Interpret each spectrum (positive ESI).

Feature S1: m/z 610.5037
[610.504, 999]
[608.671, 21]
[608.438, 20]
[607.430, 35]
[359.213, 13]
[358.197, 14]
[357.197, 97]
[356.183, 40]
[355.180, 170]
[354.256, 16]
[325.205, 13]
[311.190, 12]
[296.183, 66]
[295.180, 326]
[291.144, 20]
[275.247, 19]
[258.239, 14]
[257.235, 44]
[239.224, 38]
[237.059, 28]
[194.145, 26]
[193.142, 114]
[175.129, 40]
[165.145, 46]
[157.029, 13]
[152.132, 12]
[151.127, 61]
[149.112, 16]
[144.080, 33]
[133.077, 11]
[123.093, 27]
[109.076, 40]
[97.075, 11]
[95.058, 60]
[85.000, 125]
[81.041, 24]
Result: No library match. No formula scored well. Fragments with one fitting formula: 144.080 C10H10N+, 109.076 C6H9N2+. tR 8.9 min.

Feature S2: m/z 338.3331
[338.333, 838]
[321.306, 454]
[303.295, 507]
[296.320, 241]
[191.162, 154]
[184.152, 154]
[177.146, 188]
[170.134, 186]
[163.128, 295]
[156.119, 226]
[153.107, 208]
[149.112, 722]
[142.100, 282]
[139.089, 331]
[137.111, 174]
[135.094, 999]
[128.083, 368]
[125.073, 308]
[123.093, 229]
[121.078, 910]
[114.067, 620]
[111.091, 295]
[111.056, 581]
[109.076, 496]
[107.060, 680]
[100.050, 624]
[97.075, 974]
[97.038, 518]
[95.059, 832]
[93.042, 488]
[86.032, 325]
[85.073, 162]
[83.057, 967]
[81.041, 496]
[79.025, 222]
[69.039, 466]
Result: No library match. No formula scored well. Mass differences fit NH3 to 321.306, H2O + NH3 to 303.295. Fragments with one fitting formula: 111.091 C6H11N2+, 111.056 C5H7N2O+, 109.076 C6H9N2+, 107.060 C6H7N2+. tR 8.7 min.

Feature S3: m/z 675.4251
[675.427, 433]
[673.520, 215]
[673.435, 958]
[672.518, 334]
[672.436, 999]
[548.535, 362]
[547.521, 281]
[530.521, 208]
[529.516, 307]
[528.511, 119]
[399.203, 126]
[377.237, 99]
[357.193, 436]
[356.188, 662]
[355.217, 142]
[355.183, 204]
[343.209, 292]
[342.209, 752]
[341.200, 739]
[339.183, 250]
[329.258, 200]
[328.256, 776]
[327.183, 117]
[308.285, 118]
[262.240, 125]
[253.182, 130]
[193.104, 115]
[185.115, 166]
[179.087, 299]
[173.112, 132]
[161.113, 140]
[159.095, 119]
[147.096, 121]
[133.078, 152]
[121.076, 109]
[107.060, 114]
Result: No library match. No formula scored well. Fragments with one fitting formula: 121.076 C7H9N2+, 107.060 C6H7N2+. tR 8.6 min.

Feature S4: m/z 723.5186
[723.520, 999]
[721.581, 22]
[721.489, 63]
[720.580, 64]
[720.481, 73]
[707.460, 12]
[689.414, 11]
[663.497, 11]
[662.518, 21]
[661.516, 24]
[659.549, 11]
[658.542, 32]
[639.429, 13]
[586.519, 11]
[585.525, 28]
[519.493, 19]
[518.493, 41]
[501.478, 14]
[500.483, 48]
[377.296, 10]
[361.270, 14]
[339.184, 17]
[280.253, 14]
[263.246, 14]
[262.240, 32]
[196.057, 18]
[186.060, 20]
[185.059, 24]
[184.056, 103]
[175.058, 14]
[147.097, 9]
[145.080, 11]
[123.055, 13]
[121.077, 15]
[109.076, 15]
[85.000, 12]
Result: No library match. No formula scored well. Mass differences fit C2H4O2 to 663.497. Fragments with one fitting formula: 123.055 C6H7N2O+, 109.076 C6H9N2+. tR 9.0 min.

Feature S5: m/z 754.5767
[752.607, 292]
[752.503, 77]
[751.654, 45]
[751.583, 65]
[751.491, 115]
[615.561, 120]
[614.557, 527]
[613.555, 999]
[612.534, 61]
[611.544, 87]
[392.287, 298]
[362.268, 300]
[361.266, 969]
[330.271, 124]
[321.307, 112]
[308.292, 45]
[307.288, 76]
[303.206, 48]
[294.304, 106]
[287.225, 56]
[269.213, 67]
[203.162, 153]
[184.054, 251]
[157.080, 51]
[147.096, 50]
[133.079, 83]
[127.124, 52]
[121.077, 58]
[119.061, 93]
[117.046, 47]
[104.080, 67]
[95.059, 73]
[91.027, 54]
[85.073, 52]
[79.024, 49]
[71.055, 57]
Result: Ion formula probably C43H81NO7P+. (p = 0.52). tR 8.6 min.
Peak formulas, by exact mass: 613.555: C41H73O3+; 612.534: C40H70NO3+

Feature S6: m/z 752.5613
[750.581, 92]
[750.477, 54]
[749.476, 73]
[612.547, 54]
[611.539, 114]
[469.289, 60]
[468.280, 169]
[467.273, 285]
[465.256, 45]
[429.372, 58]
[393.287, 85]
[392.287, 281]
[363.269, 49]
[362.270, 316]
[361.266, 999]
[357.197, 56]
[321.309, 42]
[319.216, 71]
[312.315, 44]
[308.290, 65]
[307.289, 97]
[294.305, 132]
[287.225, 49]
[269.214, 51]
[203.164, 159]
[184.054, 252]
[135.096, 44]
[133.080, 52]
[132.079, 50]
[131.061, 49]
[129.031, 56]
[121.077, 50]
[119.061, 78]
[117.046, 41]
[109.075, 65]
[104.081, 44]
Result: Ion formula probably C43H79NO7P+. A better scan would help confirm this. tR 8.1 min.

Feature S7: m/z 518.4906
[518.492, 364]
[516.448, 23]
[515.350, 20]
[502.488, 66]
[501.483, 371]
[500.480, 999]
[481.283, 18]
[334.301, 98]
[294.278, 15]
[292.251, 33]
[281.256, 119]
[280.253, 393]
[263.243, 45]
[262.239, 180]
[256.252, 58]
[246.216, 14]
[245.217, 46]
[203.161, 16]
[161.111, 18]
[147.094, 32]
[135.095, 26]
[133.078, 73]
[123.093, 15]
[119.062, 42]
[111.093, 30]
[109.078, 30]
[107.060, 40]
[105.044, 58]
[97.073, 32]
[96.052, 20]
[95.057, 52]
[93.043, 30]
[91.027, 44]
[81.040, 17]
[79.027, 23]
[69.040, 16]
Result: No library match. No formula scored well. Mass differences fit H2O to 500.480. Fragments with one fitting formula: 105.044 C6H5N2+. tR 9.0 min.

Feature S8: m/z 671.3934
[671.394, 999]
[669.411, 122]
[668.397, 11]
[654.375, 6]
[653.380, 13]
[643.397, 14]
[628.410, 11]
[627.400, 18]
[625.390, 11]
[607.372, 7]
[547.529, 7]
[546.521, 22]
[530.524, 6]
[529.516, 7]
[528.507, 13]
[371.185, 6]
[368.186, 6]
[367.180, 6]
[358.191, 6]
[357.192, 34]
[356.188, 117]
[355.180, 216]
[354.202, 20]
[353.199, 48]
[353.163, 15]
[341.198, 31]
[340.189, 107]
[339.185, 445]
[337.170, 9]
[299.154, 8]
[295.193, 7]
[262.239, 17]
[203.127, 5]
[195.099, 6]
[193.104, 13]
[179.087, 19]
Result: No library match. No formula scored well. tR 7.8 min.

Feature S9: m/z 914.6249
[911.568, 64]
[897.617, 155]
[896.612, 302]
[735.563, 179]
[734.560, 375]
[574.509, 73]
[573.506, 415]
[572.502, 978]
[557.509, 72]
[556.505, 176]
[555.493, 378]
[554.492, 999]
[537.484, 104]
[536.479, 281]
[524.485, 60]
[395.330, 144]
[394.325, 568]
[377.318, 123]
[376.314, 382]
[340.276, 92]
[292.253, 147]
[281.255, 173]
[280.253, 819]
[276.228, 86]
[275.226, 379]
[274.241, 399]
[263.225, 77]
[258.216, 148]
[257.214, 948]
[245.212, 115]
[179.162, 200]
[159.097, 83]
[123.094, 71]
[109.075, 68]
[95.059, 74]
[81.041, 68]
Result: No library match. No formula scored well. Mass differences fit H2O to 896.612, C6H12O6 to 734.560. Fragments with one fitting formula: 109.075 C6H9N2+. tR 8.7 min.

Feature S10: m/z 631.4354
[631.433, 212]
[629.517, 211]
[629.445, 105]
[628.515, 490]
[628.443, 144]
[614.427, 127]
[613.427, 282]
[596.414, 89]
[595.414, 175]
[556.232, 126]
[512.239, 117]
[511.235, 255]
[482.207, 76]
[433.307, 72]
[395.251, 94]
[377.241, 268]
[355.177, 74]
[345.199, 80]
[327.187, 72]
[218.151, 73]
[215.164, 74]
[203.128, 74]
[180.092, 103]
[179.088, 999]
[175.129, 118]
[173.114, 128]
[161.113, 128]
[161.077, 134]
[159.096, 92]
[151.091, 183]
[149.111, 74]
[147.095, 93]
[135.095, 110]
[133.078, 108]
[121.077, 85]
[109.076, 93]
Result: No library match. No formula scored well. Mass differences fit 2 H2O to 595.414. Fragments with one fitting formula: 109.076 C6H9N2+. tR 8.2 min.

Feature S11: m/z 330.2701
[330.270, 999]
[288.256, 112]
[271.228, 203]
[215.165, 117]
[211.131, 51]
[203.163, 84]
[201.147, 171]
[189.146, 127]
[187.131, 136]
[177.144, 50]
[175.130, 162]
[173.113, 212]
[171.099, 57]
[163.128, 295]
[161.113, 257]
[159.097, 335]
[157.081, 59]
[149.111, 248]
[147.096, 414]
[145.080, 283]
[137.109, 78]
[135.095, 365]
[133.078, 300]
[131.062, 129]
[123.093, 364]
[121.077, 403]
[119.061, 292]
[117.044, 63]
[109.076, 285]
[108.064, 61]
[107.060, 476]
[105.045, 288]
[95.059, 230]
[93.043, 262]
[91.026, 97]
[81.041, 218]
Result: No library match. No formula scored well. Fragments with one fitting formula: 117.044 C7H5N2+, 109.076 C6H9N2+, 107.060 C6H7N2+, 105.045 C6H5N2+. tR 7.7 min.

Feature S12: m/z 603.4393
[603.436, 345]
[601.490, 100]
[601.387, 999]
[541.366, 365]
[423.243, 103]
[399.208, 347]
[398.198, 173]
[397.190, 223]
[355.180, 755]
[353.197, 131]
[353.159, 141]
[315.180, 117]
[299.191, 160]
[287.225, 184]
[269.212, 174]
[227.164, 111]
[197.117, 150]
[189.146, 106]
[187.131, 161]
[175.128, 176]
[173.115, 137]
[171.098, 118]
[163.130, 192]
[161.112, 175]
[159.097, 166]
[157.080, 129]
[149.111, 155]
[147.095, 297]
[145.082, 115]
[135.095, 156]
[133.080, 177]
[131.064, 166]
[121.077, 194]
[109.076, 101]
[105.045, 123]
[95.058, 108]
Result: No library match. No formula scored well. Fragments with one fitting formula: 109.076 C6H9N2+, 105.045 C6H5N2+. tR 8.7 min.

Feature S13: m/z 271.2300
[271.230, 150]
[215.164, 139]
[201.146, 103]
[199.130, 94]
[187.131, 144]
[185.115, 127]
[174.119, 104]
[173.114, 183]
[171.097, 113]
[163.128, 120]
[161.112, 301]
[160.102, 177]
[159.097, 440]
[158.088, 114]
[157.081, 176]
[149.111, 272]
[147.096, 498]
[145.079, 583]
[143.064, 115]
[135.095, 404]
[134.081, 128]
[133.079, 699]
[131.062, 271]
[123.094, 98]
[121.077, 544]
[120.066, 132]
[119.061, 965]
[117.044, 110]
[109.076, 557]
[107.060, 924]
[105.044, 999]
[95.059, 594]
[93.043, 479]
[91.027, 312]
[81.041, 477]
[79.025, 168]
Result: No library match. No formula scored well. tR 8.3 min.

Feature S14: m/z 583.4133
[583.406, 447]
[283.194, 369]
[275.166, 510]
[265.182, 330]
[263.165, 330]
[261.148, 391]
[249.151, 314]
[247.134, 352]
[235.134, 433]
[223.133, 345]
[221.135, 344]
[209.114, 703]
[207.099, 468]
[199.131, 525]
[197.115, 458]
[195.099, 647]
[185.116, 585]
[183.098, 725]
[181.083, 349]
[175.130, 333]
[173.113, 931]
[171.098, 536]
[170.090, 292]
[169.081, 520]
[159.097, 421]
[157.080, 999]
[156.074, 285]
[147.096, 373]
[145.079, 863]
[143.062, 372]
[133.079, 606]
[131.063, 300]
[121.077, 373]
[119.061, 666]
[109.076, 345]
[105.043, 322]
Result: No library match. No formula scored well. Fragments with one fitting formula: 109.076 C6H9N2+. tR 8.5 min.

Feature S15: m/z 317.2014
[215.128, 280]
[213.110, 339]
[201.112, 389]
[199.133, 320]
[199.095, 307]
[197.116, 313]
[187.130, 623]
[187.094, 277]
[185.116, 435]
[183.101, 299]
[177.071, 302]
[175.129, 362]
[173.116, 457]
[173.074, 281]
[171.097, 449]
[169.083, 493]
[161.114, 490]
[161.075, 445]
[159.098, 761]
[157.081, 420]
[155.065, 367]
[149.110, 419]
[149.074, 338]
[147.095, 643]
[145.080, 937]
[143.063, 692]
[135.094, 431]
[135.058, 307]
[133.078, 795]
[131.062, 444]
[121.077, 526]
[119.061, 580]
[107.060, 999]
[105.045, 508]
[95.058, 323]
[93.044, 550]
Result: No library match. No formula scored well. Fragments with one fitting formula: 107.060 C6H7N2+, 105.045 C6H5N2+. tR 8.1 min.

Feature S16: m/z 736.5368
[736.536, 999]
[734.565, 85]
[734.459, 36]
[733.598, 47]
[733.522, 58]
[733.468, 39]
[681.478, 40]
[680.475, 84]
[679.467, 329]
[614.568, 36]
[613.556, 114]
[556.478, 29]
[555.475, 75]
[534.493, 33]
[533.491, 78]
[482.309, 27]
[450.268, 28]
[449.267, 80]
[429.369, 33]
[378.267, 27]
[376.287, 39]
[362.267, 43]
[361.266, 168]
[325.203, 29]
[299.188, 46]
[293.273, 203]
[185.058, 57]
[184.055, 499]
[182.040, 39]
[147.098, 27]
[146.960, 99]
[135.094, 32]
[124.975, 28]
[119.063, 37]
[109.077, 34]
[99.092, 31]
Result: Ion formula probably C40H75NNaO9+. Another ion of the same compound would help confirm this. tR 9.1 min.

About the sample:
Organism or sample type: Sarcophyton glaucum
Mass spectrometer: maXis
Study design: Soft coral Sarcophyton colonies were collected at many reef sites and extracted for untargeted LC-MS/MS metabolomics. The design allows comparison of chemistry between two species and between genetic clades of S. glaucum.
Latitude and longitude as deposited: 7.18 N, 134.36 E
Genotype: clade F
Material: soft coral tissue, dried
Extract: dichloromethane-methanol (1:1)
Method: C18 reverse phase, ESI positive, maXis
Dataset: Sarcophyton coral samples from Palau
Tags: coral
Repository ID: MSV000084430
